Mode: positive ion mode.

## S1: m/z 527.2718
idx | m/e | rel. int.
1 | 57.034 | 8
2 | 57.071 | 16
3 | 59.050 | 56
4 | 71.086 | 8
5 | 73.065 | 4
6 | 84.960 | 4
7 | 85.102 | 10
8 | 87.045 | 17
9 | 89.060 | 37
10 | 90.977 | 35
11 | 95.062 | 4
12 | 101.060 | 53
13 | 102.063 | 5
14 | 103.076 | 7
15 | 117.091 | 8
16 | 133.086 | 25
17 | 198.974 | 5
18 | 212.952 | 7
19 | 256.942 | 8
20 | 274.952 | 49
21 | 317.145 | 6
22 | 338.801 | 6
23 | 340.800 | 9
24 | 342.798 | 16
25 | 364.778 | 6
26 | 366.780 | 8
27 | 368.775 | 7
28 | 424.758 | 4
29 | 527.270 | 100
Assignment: Small ions: 133.086 C6H13O3+, 117.091 C6H13O2+, 103.076 C5H11O2+, 101.060 C5H9O2+, 89.060 C4H9O2+, 87.045 C4H7O2+, 85.102 C6H13+, 73.065 C4H9O+, 71.086 C5H11+. RT = 45.6 min

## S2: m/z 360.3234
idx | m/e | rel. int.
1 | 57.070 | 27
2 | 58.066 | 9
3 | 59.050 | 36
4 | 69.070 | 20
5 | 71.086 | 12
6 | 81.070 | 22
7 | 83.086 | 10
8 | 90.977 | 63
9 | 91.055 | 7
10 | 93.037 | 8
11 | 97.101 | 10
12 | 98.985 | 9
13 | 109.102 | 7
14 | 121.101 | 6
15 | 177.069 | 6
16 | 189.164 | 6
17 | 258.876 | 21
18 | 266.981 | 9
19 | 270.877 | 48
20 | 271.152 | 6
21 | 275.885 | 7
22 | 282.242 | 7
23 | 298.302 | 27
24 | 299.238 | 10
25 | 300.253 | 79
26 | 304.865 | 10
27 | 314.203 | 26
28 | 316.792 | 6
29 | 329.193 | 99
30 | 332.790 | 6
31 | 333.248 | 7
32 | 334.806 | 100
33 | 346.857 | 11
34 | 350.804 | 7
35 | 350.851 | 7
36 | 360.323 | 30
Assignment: Ion formula C22H43NNaO+; adduct and structure open. Another ion of the same compound would help confirm this. RT = 45.7 min

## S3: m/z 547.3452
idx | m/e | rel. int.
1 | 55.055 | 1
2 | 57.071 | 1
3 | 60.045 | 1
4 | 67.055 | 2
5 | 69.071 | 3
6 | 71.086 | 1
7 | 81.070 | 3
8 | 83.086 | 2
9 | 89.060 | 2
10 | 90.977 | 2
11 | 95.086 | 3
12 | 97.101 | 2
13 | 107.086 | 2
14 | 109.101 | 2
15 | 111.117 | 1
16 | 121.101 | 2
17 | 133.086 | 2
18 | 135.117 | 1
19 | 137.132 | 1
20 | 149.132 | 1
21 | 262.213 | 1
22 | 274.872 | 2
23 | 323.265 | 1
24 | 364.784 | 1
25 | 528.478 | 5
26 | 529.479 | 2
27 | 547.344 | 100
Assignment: Small ions: 133.086 C6H13O3+, 121.101 C9H13+, 111.117 C8H15+, 109.101 C8H13+, 107.086 C8H11+, 97.101 C7H13+, 95.086 C7H11+, 89.060 C4H9O2+, 83.086 C6H11+, 81.070 C6H9+, 71.086 C5H11+, 69.071 C5H9+, 67.055 C5H7+, 60.045 C2H6NO+, 55.055 C4H7+. RT = 45.7 min

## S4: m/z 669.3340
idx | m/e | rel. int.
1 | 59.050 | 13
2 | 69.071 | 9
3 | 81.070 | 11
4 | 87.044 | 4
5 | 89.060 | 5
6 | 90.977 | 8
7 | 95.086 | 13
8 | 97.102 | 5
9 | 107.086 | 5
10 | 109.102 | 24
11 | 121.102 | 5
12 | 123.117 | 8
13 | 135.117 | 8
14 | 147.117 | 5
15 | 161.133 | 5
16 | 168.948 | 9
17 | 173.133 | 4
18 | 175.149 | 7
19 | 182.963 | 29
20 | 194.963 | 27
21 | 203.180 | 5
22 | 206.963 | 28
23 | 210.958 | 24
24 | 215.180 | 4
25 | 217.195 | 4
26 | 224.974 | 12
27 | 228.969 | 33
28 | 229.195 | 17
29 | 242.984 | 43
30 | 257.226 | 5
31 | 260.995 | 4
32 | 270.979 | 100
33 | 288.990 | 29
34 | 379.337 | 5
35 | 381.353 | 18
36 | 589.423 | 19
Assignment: Small ions: 147.117 C11H15+, 135.117 C10H15+, 123.117 C9H15+, 109.102 C8H13+, 97.102 C7H13+, 95.086 C7H11+, 81.070 C6H9+, 69.071 C5H9+. RT = 45.7 min

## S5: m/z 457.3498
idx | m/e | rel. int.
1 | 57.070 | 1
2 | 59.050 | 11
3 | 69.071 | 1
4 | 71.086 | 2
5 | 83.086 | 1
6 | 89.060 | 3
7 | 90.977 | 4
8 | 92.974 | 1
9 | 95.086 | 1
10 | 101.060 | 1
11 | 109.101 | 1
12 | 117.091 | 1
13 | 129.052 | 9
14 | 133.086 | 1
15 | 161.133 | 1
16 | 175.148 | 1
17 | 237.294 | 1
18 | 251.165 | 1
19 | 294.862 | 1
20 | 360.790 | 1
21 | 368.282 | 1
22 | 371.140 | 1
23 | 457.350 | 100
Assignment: Small ions: 161.133 C12H17+, 117.091 C6H13O2+, 109.101 C8H13+, 101.060 C5H9O2+, 95.086 C7H11+, 89.060 C4H9O2+, 83.086 C6H11+, 71.086 C5H11+, 69.071 C5H9+, 57.070 C4H9+. RT = 45.8 min

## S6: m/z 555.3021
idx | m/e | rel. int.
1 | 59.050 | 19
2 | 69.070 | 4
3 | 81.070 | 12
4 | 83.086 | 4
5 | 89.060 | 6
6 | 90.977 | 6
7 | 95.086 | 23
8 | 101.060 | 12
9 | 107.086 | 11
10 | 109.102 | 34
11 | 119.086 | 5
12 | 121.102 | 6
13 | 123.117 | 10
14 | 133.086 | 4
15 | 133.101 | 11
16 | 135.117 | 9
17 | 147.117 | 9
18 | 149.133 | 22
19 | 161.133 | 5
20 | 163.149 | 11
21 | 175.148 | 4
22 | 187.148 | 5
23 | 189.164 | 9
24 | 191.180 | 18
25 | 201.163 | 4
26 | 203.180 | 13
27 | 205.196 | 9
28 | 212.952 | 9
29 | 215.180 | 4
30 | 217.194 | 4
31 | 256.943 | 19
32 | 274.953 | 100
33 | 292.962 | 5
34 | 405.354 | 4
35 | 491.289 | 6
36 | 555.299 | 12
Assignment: Small ions: 163.149 C12H19+, 149.133 C11H17+, 135.117 C10H15+, 133.101 C10H13+, 123.117 C9H15+, 121.102 C9H13+, 109.102 C8H13+, 107.086 C8H11+, 101.060 C5H9O2+, 95.086 C7H11+, 89.060 C4H9O2+, 81.070 C6H9+. RT = 45.8 min

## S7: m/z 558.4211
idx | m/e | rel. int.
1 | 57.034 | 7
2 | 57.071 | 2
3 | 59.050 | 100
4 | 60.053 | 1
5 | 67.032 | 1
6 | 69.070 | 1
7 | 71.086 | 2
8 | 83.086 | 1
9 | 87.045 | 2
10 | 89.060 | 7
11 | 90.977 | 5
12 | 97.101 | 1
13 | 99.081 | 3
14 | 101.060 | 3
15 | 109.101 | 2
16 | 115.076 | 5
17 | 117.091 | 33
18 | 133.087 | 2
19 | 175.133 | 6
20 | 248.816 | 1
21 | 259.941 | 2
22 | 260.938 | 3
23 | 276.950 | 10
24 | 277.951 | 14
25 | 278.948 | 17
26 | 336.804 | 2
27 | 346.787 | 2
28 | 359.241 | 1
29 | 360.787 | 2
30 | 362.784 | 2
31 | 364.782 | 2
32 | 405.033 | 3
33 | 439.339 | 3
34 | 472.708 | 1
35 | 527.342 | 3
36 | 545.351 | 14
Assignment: Likely PPG (9), CC(O)COC(C)COC(C)COC(C)COC(C)COC(C)COC(C)COC(C)COC(C)CO (C27H56O10, [M+NH4]+). Likely class: Organooxygen compounds. Confidence 0.85. RT = 45.8 min.
Ranked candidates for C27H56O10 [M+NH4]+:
85% PPG (9), CC(O)COC(C)COC(C)COC(C)COC(C)COC(C)COC(C)COC(C)COC(C)CO
15% none of these
Peak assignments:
175.133 = C9H19O3+
117.091 = C6H13O2+
115.076 = C6H11O2+
89.060 = C4H9O2+
59.050 = C3H7O+
57.034 = C3H5O+

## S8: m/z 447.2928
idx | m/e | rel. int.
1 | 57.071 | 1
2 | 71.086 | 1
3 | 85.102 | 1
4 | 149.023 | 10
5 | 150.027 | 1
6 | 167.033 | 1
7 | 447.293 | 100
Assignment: Ion formula C21H44NaO8+; adduct and structure open. Another ion of the same compound would help confirm this. RT = 45.9 min

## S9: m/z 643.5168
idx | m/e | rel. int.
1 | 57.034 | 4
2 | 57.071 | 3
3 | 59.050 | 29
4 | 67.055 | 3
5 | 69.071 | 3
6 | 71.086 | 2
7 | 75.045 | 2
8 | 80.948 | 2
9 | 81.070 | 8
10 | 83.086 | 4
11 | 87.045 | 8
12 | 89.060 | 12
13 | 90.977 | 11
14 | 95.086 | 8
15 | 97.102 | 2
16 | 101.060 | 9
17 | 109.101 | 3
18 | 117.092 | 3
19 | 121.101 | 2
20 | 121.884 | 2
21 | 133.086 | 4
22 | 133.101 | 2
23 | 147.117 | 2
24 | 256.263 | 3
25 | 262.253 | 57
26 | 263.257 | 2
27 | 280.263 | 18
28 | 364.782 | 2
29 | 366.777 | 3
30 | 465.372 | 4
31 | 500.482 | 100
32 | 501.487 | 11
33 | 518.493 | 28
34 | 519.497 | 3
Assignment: Ion formula C36H72N2O5P+; adduct and structure open. RT = 45.9 min

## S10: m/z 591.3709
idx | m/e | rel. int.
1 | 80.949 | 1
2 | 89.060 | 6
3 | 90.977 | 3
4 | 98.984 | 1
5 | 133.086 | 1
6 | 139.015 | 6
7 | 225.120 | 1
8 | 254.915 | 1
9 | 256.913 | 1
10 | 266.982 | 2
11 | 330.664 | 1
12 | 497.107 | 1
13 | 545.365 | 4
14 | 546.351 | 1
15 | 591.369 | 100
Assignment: Losses from the precursor: CH3NO to 546.351. Small ions: 133.086 C6H13O3+, 89.060 C4H9O2+. RT = 45.9 min

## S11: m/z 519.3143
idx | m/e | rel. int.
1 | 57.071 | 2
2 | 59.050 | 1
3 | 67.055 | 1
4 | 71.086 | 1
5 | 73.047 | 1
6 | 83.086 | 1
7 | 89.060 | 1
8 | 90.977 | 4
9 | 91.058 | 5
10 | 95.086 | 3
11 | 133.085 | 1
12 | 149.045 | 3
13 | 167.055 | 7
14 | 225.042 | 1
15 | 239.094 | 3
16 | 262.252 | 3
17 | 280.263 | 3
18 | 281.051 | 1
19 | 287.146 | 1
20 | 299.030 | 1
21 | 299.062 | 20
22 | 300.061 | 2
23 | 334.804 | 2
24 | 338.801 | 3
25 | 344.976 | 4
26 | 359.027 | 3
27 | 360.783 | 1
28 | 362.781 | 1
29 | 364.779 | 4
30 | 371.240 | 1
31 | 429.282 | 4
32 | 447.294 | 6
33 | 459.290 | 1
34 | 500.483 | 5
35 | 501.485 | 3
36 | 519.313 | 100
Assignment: Likely siloxane background ion. Confidence 0.95. RT = 46.0 min

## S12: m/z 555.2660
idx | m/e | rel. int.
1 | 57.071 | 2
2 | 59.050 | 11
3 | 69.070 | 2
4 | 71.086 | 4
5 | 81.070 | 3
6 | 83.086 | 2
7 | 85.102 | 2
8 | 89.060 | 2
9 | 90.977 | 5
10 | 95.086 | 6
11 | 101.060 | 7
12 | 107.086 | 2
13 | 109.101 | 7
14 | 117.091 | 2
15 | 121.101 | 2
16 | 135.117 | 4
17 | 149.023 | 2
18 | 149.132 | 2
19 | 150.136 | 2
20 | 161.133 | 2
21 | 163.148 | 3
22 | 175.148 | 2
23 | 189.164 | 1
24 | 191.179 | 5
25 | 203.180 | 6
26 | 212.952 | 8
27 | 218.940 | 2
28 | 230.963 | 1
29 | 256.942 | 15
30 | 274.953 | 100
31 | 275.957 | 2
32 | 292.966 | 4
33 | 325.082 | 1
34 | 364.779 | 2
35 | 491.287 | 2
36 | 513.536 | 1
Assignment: Small ions: 109.101 C8H13+, 101.060 C5H9O2+, 95.086 C7H11+. RT = 46.0 min

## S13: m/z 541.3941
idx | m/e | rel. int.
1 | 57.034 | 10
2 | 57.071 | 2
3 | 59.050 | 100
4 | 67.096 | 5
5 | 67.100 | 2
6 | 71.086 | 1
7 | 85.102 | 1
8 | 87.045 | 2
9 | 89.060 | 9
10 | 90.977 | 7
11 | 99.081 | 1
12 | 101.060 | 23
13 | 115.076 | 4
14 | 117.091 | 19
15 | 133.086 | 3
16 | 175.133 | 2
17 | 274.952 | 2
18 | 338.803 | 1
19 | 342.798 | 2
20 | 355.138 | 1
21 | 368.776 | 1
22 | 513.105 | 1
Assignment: Tentatively PPG (9), CC(O)COC(C)COC(C)COC(C)COC(C)COC(C)COC(C)COC(C)COC(C)CO (C27H56O10, [M+H]+). Likely class: Organooxygen compounds. Confidence 0.63. RT = 46.0 min.
Ranked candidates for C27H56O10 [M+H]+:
63% PPG (9), CC(O)COC(C)COC(C)COC(C)COC(C)COC(C)COC(C)COC(C)COC(C)CO
37% none of these
Peak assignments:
117.091 = C6H13O2+
115.076 = C6H11O2+
101.060 = C5H9O2+
89.060 = C4H9O2+
59.050 = C3H7O+
57.034 = C3H5O+

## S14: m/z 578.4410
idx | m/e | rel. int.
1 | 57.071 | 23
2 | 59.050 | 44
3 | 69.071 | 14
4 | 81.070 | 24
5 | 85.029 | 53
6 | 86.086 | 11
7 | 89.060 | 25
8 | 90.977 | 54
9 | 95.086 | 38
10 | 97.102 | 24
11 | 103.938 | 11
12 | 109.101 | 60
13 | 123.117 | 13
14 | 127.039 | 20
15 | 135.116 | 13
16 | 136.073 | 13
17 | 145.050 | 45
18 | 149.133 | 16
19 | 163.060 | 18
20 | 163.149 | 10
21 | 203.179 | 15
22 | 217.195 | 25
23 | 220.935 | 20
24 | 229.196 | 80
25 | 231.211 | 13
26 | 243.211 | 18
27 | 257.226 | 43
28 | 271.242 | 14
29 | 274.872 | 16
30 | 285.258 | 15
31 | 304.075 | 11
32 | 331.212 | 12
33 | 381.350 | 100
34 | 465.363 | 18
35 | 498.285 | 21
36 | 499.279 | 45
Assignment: Likely formula C34H56O6 ([M+NH4]+, ion C34H60NO6+). Likely class: Steroids and steroid derivatives. Confidence 0.97. RT = 46.1 min.
Peak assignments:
465.363 = C31H47NO2+•
331.212 = C17H31O6+
285.258 = C21H33+
243.211 = C18H27+
231.211 = C17H27+
229.196 = C17H25+
217.195 = C16H25+
203.179 = C15H23+
163.149 = C12H19+
163.060 = C6H11O5+
149.133 = C11H17+
145.050 = C6H9O4+
135.116 = C10H15+
127.039 = C6H7O3+
123.117 = C9H15+
109.101 = C8H13+
97.102 = C7H13+
95.086 = C7H11+
85.029 = C4H5O2+
81.070 = C6H9+
69.071 = C5H9+
59.050 = C3H7O+
57.071 = C4H9+

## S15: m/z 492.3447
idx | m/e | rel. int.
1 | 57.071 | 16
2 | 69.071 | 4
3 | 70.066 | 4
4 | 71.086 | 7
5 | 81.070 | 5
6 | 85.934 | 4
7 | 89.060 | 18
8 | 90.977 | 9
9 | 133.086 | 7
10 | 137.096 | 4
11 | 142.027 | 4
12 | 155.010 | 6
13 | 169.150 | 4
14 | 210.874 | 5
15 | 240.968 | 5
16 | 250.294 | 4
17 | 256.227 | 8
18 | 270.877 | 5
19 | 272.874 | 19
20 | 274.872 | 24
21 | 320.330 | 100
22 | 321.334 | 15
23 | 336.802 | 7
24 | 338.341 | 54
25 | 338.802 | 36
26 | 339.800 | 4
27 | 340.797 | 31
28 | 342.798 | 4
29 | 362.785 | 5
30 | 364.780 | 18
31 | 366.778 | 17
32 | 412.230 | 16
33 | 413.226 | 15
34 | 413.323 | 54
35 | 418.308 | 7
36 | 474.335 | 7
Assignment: Tentative composition C25H51NO6P+. Another ion of the same compound would help confirm this. RT = 46.1 min

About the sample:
Source: Bathymodiolus brooksi
Acquired on: Q Exactive
Preparation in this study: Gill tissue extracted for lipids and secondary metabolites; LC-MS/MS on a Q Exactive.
Material: gill tissue
Project: Bathymodiolus comp
